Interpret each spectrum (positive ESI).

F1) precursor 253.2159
43.0178 [174] [C2H3O+]  43.0548 [154] [C3H7+]  45.0338 [123] [C2H5O+]  55.0545 [132] [C4H7+ (C12H22O2 lost)]  57.0701 [337] [C4H9+ (C12H20O2 lost)]  59.0498 [174] [C3H7O+ (C13H22O lost)]  69.0697 [242] [C5H9+ (C11H20O2 lost)]  71.0861 [76] [C5H11+ (C11H18O2 lost)]  83.0853 [269] [C6H11+ (C10H18O2 lost)]  85.1004 [108] [C6H13+ (C10H16O2 lost)]  87.0438 [159] [C4H7O2+ (C12H22 lost)]  95.0857 [279] [C7H11+ (C9H18O2 lost)]  97.1012 [101] [C7H13+ (C9H16O2 lost)]  107.0848 [256] [C8H11+ (C8H18O2 lost)]  109.1017 [161] [C8H13+ (C8H16O2 lost)]  111.0794 [144] [C7H11O+ (C9H18O lost)]  113.0597 [241] [C6H9O2+ (C10H20 lost)]  123.1149 [77]  125.0948 [167]  127.0740 [228]  129.0907 [116] [C7H13O2+ (C9H16 lost)]  135.1171 [458] [C10H15+ (C6H14O2 lost)]  139.1103 [79]  141.0904 [1000] [C8H13O2+ (C8H16 lost)]  153.1267 [266] [C10H17O+ (C6H12O lost)]  169.1210 [90] [C10H17O2+ (C6H12 lost)]  191.1769 [80]  209.1900 [181] [C14H25O+ (C2H4O lost)]
Annotation: Likely formula C16H28O2 ([M+H]+, ion C16H29O2+). (p = 0.78).

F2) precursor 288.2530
43.0184 [407] [C2H3O+]  43.0549 [147] [C3H7+]  45.0341 [59] [C2H5O+]  55.0542 [62] [C4H7+]  57.0703 [429] [C4H9+]  59.0495 [192] [C3H7O+]  69.0701 [388] [C5H9+]  71.0488 [54] [C4H7O+]  73.0648 [62] [C4H9O+]  81.0694 [74] [C6H9+]  83.0855 [184] [C6H11+]  93.0690 [219] [C7H9+ (C9H25NO3 lost)]  95.0853 [893] [C7H11+ (C9H23NO3 lost)]  97.0646 [219] [C6H9O+ (C10H25NO2 lost)]  97.1003 [57] [C7H13+ (C9H21NO3 lost)]  107.0856 [287] [C8H11+ (C8H23NO3 lost)]  109.1010 [656] [C8H13+ (C8H21NO3 lost)]  111.0813 [144]  119.0852 [79] [C9H11+ (C7H23NO3 lost)]  121.1007 [271] [C9H13+ (C7H21NO3 lost)]  123.1158 [59] [C9H15+ (C7H19NO3 lost)]  125.0959 [188] [C8H13O+ (C8H21NO2 lost)]  135.1165 [1000] [C10H15+ (C6H19NO3 lost)]  149.1323 [88] [C11H17+ (C5H17NO3 lost)]  151.1475 [54] [C11H19+ (C5H15NO3 lost)]  153.1275 [458] [C10H17O+ (C6H17NO2 lost)]  191.1785 [80] [C14H23+ (C2H11NO3 lost)]  209.1878 [100]
Annotation: Likely formula C16H30O3 ([M+NH4]+, ion C16H34NO3+). (p = 0.89).
Structure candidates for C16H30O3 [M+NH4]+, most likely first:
  7-(2-hydroxyethoxy)-2,4,7,9-tetramethyldec-5-yn-4-ol, CC(C)CC(C)(O)C#CC(C)(CC(C)C)OCCO: 18%
  something else: 82%

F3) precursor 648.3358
43.0541 [7] [C3H7+]  472.3022 [155] [C26H43NNaO5+ (C6H8O6 lost)]  473.3078 [18]  648.3340 [1000] [C32H51NNaO11+ (precursor)]
Annotation: Ion formula probably C32H51NNaO11+. (p = 0.53).
Structure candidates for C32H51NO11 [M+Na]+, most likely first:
  CC(CCC(=O)NCC(=O)O)C1CCC2C3CCC4CC(OC5OC(C(=O)O)C(O)C(O)C5O)CCC4(C)C3CC(O)C12C (in silico): 9%
  Glycochenodeoxycholic acid 3-glucuronide, CC(CCC(=O)NCC(=O)O)C1CCC2C3C(O)CC4CC(OC5OC(C(=O)O)C(O)C(O)C5O)CCC4(C)C3CCC12C: 5%
  something else: 86%

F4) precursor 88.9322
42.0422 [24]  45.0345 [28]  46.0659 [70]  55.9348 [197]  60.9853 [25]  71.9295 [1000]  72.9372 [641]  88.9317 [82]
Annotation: Reads as inorganic or metal-containing ion. (p = 0.80).

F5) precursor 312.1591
69.0703 [194] [C5H9+]  84.0809 [64] [C5H10N+ tetrahydropyridinium (piperidine type)]  86.0963 [152] [C5H12N+ from *N1CCCCC1]  112.0751 [637] [C6H10NO+ from *C(=O)N1CCCCC1]  131.0479 [68] [C9H7O+ (C10H15NO2 lost)]  141.0691 [205] [C11H9+ (C8H13NO3 lost)]  161.0583 [49]  164.1066 [93] [C10H14NO+ from *C=CC=CC(=O)N1CCCCC1]  166.1591 [56]  169.0647 [508] [C12H9O+ (C7H13NO2 lost)]  194.1527 [96]  197.0592 [252] [C13H9O2+ (C6H13NO lost)]  199.0741 [277] [C13H11O2+ from *C=CC=CC=Cc1ccc2c(c1)OCO2]  200.0762 [33]  227.0688 [1000] [C14H11O3+ from *C(=O)C=CC=CC=Cc1ccc2c(c1)OCO2]  228.0737 [40]  239.0730 [37]  312.1590 [97] [C19H22NO3+ (precursor)]
Annotation: [M+H]+ of C19H21NO3, probably Piperettine, O=C(C=CC=CC=Cc1ccc2c(c1)OCO2)N1CCCCC1. (p = 0.71).
Structure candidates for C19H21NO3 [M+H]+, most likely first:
  Piperettine, O=C(C=CC=CC=Cc1ccc2c(c1)OCO2)N1CCCCC1: 71%
  something else: 29%

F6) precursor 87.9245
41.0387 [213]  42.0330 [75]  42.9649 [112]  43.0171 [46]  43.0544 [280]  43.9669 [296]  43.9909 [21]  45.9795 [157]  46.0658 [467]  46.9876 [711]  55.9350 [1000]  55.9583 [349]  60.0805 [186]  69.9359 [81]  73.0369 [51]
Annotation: Unknown.

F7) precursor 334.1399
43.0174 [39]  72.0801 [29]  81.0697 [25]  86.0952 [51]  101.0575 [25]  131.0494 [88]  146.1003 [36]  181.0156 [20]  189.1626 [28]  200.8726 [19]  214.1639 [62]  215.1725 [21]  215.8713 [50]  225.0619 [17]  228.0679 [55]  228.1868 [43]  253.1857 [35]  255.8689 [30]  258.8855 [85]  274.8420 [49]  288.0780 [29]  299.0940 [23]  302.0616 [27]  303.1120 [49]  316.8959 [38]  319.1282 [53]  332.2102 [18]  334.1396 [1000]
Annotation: Small ions: 81.0697 C6H9+, 72.0801 C4H10N+, 43.0174 C2H3O+.

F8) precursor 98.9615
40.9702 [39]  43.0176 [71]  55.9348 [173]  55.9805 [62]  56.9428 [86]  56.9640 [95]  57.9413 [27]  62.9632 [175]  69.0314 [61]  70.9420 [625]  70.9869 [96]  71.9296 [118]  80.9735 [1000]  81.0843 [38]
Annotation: Reads as inorganic or metal-containing ion. (p = 0.80).

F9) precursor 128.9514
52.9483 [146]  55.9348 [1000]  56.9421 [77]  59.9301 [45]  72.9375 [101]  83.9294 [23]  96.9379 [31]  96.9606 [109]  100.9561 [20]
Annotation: Reads as inorganic or metal-containing ion. (p = 0.80).

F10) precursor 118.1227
44.0499 [275] [C2H6N+ (C4H10O lost)]  45.0338 [190] [C2H5O+ (C4H11N lost)]  58.0654 [735] [C3H8N+ (C3H8O lost)]  59.0733 [1000]  66.9841 [22]  68.9351 [30]  71.9300 [99]  72.0807 [186] [C4H10N+ (C2H6O lost)]  72.9378 [78]  74.0970 [43] [C4H12N+ (C2H4O lost)]  88.0133 [20]  89.9322 [46]  100.1117 [93] [C6H14N+ (H2O lost)]  118.1219 [120] [C6H16NO+ (precursor)]
Annotation: [M+H]+ of C6H15NO, probably N,N-Diethylethanolamine, CCN(CC)CCO. Class: Organonitrogen compounds. (p = 0.79).
Structure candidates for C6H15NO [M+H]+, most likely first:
  N,N-Diethylethanolamine, CCN(CC)CCO: 79%
  something else: 21%

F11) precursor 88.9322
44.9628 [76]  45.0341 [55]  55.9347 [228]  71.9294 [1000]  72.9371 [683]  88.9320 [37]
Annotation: Reads as inorganic or metal-containing ion. (p = 0.80).

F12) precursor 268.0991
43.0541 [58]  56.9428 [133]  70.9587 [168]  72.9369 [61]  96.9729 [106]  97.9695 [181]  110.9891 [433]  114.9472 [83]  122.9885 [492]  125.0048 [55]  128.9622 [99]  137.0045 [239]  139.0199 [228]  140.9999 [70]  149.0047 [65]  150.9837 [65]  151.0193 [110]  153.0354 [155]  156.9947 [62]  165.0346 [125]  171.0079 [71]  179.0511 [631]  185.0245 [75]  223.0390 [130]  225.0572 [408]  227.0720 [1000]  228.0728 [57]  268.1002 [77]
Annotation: Likely iron adduct ion: FeC12H22NO2+. (p = 0.95).

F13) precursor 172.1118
55.9336 [35]  56.0498 [30]  57.9361 [24]  70.0665 [31]  98.9639 [69]  116.0585 [24]  117.0564 [33]  117.0677 [65]  127.0532 [34]  128.8744 [22]  130.0709 [38]  142.0641 [26]  143.0727 [1000] [C10H9N+•]  144.0797 [682] [C10H10N+ (C2H4 lost)]  145.0998 [75]  156.0780 [54]  157.0874 [244] [C11H11N+•]  172.1119 [533] [C12H14N+ (precursor)]
Annotation: Ion formula probably C12H14N+. The call may need more than this one scan. (p = 0.60).
Structure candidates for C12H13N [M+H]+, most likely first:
  CCc1c[nH]cc1-c1ccccc1 (in silico): 8%
  N-ethylnaphthalen-1-amine, CCNc1cccc2ccccc12: 8%
  N-ethylnaphthalen-2-amine, CCNc1ccc2ccccc2c1: 5%
  something else: 79%

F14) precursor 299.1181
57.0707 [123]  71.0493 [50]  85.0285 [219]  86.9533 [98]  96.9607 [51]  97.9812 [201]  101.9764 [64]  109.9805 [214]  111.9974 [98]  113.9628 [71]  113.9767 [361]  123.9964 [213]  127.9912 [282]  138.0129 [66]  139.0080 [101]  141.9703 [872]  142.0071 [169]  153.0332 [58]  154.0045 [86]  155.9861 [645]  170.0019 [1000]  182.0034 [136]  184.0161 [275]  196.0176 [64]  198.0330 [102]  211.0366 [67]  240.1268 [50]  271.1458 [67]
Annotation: Likely iron adduct ion: FeC13H25NO3+. (p = 0.93).

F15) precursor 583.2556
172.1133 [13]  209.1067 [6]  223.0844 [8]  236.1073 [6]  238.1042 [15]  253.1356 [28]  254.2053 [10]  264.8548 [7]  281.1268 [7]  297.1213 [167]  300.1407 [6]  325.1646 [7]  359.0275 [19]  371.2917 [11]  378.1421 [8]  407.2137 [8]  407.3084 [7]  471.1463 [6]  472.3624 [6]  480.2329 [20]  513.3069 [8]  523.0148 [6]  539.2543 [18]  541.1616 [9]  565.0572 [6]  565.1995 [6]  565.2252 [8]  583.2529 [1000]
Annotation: Likely formula C33H34N4O6 ([M+H]+, ion C33H35N4O6+).

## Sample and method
Species: Homo sapiens
Acquired on: 6545 Q-TOF LC/MS
Study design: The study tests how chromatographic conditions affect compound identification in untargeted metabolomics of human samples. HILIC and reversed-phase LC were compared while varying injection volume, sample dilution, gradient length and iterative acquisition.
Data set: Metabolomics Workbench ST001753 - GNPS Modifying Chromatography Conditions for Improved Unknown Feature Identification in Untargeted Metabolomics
Tags: GNPS
